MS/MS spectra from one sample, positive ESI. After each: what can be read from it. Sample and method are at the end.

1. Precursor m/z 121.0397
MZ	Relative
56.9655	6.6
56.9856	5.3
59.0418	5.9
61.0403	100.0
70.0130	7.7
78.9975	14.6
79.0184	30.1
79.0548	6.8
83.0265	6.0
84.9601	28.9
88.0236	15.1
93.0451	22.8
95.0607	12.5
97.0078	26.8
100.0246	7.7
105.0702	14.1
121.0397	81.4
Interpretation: Ion formula C6H5N2O+; adduct and structure open. A better scan would help confirm this. RT 0.3 min.

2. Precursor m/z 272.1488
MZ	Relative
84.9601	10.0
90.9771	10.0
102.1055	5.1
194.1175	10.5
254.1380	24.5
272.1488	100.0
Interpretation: Best ion formula, uncertain: C13H22NO5+. (p = 0.57). RT 0.3 min.
Peaks:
272.1488 = C13H22NO5+ precursor
254.1380 = C13H20NO4+ (H2O lost)
194.1175 = C11H16NO2+ (C2H6O3 lost)

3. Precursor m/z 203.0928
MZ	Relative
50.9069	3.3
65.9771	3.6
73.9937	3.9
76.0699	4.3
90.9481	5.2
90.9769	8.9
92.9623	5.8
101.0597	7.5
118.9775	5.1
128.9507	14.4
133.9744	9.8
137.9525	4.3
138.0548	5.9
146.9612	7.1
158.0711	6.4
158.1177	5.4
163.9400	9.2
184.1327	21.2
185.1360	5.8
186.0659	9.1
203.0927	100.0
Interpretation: Mass differences fit NH3 to 186.0659, CH3NO to 158.0711. Low-mass fragments fit 158.0711 C9H8N3+, 101.0597 C5H9O2+. No formula scored well. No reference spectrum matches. RT 0.3 min.

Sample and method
Instrument: Q Exactive
Run type: pooled QC
Project: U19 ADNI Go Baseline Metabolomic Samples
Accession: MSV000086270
